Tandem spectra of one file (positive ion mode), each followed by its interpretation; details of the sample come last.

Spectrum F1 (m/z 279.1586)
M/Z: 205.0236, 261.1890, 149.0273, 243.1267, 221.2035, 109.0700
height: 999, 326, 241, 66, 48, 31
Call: The ion is C16H23O4+. A better scan would help confirm this. Some main peaks are unassigned, so the spectrum may be mixed. tR 8.0 min.

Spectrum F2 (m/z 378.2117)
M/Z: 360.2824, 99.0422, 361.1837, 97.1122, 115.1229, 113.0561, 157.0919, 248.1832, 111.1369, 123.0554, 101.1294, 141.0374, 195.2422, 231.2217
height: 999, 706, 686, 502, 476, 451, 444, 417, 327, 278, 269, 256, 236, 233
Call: By mass alone: 123.0554 C6H7N2O+, 115.1229 C6H15N2+. tR 8.0 min.

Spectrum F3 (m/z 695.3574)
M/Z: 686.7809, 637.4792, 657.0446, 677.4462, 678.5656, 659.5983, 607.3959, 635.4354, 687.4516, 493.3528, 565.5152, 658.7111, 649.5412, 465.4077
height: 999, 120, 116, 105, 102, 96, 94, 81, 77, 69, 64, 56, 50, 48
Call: Best ion formula, uncertain: C35H57N2O8P2+. Another ion of the same compound would help confirm this. Some main peaks are unassigned, so the spectrum may be mixed. tR 8.0 min.

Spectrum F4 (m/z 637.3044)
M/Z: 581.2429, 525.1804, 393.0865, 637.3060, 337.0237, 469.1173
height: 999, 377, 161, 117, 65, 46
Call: Best ion formula, uncertain: C33H51O8P2+. Another ion of the same compound would help confirm this. tR 8.2 min.
Peak assignments: 637.3060 C33H51O8P2+ (precursor); 581.2429 C29H43O8P2+ (loss of C4H8); 525.1804 C25H35O8P2+; 469.1173 C21H27O8P2+; 393.0865 C15H23O8P2+; 337.0237 C11H15O8P2+

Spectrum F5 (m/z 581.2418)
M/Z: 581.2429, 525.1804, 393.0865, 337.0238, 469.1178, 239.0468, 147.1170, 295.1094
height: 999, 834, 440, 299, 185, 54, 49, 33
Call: Precursor loses C4H8 to 525.1804. By mass alone: 147.1170 C11H15+. Ranked ion formulas (unconfirmed): C29H43O8P2+ (100% of fragment height). tR 8.2 min.

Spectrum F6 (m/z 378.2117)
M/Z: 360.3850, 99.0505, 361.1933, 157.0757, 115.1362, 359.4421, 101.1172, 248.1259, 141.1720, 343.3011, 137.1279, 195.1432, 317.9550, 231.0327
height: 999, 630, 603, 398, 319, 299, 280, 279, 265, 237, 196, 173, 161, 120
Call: By mass alone: 157.0757 C10H9N2+. tR 8.2 min.

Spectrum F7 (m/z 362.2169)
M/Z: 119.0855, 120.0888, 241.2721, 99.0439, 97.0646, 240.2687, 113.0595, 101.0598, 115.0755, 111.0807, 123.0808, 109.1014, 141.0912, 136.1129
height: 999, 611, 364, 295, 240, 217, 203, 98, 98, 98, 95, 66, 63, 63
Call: Likely formula C17H28O7 ([M+NH4]+, ion C17H32NO7+). A better scan would help confirm this. tR 8.2 min.
Peak assignments: 141.0912 C8H13O2+; 123.0808 C8H11O+; 119.0855 C9H11+; 115.0755 C6H11O2+; 113.0595 C6H9O2+; 111.0807 C7H11O+; 109.1014 C8H13+; 101.0598 C5H9O2+; 99.0439 C5H7O2+; 97.0646 C6H9O+

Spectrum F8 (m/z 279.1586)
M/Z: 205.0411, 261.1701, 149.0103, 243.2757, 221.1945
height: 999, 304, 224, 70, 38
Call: The ion is C16H23O4+. A better scan would help confirm this. Some main peaks are unassigned, so the spectrum may be mixed. tR 8.3 min.

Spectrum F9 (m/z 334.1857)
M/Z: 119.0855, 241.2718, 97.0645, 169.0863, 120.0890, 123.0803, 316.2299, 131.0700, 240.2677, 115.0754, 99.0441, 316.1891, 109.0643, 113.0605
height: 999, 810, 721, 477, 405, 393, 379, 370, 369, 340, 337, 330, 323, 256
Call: Best ion formula, uncertain: C15H28NO7+. This spectrum alone may not be enough to confirm it. tR 8.3 min.
Peak assignments: 169.0863 C9H13O3+; 131.0700 C6H11O3+; 123.0803 C8H11O+; 119.0855 C9H11+; 115.0754 C6H11O2+; 113.0605 C6H9O2+; 109.0643 C7H9O+; 99.0441 C5H7O2+; 97.0645 C6H9O+

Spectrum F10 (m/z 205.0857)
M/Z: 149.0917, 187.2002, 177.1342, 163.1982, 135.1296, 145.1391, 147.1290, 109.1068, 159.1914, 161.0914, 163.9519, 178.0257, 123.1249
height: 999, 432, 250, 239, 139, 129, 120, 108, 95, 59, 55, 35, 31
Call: Best ion formula, uncertain: C12H13O3+. A better scan would help confirm this. Some main peaks are unassigned, so the spectrum may be mixed. tR 8.3 min.

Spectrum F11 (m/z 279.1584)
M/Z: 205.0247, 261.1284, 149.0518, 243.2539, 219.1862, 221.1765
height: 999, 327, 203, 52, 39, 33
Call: The ion is C16H23O4+. A better scan would help confirm this. Some main peaks are unassigned, so the spectrum may be mixed. tR 8.5 min.

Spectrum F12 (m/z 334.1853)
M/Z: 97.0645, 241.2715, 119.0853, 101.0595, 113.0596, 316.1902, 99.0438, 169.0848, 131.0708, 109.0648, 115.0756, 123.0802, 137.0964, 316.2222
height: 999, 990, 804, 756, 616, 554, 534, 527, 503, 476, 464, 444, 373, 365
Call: Best ion formula, uncertain: C15H28NO7+. This spectrum alone may not be enough to confirm it. tR 8.5 min.
Peak assignments: 137.0964 C9H13O+; 131.0708 C6H11O3+; 123.0802 C8H11O+; 119.0853 C9H11+; 115.0756 C6H11O2+; 113.0596 C6H9O2+; 109.0648 C7H9O+; 101.0595 C5H9O2+; 99.0438 C5H7O2+; 97.0645 C6H9O+

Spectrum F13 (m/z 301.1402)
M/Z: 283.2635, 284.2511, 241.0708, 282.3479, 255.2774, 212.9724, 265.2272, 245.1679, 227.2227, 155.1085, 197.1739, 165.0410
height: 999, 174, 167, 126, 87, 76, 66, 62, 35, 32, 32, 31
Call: The ion is C16H22NaO4+. Another ion of the same compound would help confirm this. Some main peaks are unassigned, so the spectrum may be mixed. tR 8.5 min.

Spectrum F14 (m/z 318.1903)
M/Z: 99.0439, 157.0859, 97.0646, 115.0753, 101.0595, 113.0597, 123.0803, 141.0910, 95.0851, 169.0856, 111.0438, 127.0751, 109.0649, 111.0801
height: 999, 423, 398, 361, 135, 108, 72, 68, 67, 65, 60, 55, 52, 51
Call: Likely formula C15H24O6 ([M+NH4]+, ion C15H28NO6+). tR 8.5 min.
Peak assignments: 169.0856 C9H13O3+; 157.0859 C8H13O3+; 141.0910 C8H13O2+; 127.0751 C7H11O2+; 123.0803 C8H11O+; 115.0753 C6H11O2+; 113.0597 C6H9O2+; 111.0801 C7H11O+; 111.0438 C6H7O2+; 109.0649 C7H9O+; 101.0595 C5H9O2+; 99.0439 C5H7O2+; 97.0646 C6H9O+; 95.0851 C7H11+
Ranked candidates for C15H24O6 [M+NH4]+: CC=COC1C(C2COC(C)(C)O2)OC2OC(C)(C)OC21 (0.11); none of these (0.89)

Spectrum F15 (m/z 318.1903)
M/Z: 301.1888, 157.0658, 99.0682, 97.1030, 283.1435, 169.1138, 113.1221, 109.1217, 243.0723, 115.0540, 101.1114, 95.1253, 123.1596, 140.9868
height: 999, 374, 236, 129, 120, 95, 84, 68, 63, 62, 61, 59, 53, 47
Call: The ion is C15H28NO6+. A better scan would help confirm this. tR 8.5 min.
Peak assignments: 115.0540 C9H7+

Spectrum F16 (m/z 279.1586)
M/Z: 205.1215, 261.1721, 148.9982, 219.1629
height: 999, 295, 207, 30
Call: Best ion formula, uncertain: C16H23O4+. tR 8.6 min.
Peak assignments: 205.1215 C13H17O2+ (loss of C3H6O2)

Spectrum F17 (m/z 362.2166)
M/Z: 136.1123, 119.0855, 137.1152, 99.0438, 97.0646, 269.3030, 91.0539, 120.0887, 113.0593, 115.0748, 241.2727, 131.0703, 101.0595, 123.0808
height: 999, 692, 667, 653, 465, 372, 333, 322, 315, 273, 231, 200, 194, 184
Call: Best ion formula, uncertain: C17H32NO7+. This spectrum alone may not be enough to confirm it. tR 8.6 min.
Peak assignments: 131.0703 C6H11O3+; 123.0808 C8H11O+; 119.0855 C9H11+; 115.0748 C6H11O2+; 113.0593 C6H9O2+; 101.0595 C5H9O2+; 99.0438 C5H7O2+; 97.0646 C6H9O+; 91.0539 C7H7+

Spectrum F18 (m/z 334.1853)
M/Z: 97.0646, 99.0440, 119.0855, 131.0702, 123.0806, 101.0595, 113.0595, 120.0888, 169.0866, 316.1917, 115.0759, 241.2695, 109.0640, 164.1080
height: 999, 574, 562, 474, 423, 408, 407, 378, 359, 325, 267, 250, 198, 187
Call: Best ion formula, uncertain: C15H28NO7+. This spectrum alone may not be enough to confirm it. tR 8.6 min.
Peak assignments: 169.0866 C9H13O3+; 131.0702 C6H11O3+; 123.0806 C8H11O+; 119.0855 C9H11+; 115.0759 C6H11O2+; 113.0595 C6H9O2+; 109.0640 C7H9O+; 101.0595 C5H9O2+; 99.0440 C5H7O2+; 97.0646 C6H9O+

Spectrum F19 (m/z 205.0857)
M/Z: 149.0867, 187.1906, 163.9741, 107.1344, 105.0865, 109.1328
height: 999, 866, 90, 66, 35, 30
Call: Best ion formula, uncertain: C12H13O3+. A better scan would help confirm this. Some main peaks are unassigned, so the spectrum may be mixed. tR 8.7 min.

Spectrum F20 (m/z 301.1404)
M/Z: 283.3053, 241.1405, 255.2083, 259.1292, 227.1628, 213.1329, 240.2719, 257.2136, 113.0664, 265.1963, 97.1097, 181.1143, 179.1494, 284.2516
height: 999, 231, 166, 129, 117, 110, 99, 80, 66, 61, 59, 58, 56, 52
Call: Best ion formula, uncertain: C16H22NaO4+. Some main peaks are unassigned, so the spectrum may be mixed. tR 8.7 min.

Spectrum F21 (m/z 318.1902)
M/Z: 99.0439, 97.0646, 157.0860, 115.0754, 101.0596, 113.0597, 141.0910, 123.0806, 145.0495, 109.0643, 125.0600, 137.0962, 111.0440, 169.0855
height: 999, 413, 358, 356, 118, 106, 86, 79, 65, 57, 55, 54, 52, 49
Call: Likely formula C15H24O6 ([M+NH4]+, ion C15H28NO6+). tR 8.7 min.
Peak assignments: 169.0855 C9H13O3+; 157.0860 C8H13O3+; 145.0495 C6H9O4+; 141.0910 C8H13O2+; 137.0962 C9H13O+; 125.0600 C7H9O2+; 123.0806 C8H11O+; 115.0754 C6H11O2+; 113.0597 C6H9O2+; 111.0440 C6H7O2+; 109.0643 C7H9O+; 101.0596 C5H9O2+; 99.0439 C5H7O2+; 97.0646 C6H9O+
Ranked candidates for C15H24O6 [M+NH4]+: CC=COC1C(C2COC(C)(C)O2)OC2OC(C)(C)OC21 (0.11); none of these (0.89)

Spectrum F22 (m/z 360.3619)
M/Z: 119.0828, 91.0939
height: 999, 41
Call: The ion is C25H46N+. Some main peaks are unassigned, so the spectrum may be mixed. tR 8.7 min.

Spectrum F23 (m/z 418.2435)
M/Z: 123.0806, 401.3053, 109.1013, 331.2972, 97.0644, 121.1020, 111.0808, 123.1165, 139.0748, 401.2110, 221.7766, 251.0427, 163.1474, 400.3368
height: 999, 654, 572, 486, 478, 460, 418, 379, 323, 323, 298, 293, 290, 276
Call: Best ion formula, uncertain: C20H36NO8+. A better scan would help confirm this. tR 8.7 min.

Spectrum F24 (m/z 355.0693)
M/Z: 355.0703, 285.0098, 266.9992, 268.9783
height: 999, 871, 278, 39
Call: Likely siloxane background ion. tR 8.8 min.

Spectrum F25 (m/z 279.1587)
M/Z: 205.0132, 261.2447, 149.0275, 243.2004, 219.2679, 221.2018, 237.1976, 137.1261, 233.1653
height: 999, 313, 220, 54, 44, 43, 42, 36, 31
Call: The ion is C16H23O4+. A better scan would help confirm this. Some main peaks are unassigned, so the spectrum may be mixed. tR 8.8 min.

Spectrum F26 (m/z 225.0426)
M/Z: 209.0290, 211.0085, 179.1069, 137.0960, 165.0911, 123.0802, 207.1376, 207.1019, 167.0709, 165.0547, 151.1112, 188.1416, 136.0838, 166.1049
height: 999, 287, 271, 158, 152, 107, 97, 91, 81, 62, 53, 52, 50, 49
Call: No annotation. tR 8.9 min.

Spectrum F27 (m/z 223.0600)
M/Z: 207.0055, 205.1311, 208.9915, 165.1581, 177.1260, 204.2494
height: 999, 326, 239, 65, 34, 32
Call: Likely siloxane background ion. A better scan would help confirm this. tR 8.9 min.

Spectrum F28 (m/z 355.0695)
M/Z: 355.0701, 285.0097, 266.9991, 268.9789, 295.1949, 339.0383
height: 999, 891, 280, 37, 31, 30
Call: Likely siloxane background ion. tR 9.0 min.

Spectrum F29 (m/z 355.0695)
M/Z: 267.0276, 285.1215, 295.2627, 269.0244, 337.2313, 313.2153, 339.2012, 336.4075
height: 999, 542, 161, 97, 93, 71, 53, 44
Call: Likely siloxane background ion. A better scan would help confirm this. tR 9.0 min.

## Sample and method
Organism: Homo sapiens
Acquired on: LTQ Orbitrap Velos
Preparation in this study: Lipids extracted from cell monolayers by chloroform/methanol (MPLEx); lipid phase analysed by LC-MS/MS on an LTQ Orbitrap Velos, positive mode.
Treatment: mock infection (no virus)
Extract: chloroform/methanol lipid phase (MPLEx)
Material: hepatocarcinoma cell line cells
Method: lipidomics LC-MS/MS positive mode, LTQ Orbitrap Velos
Time: 0 h
Study: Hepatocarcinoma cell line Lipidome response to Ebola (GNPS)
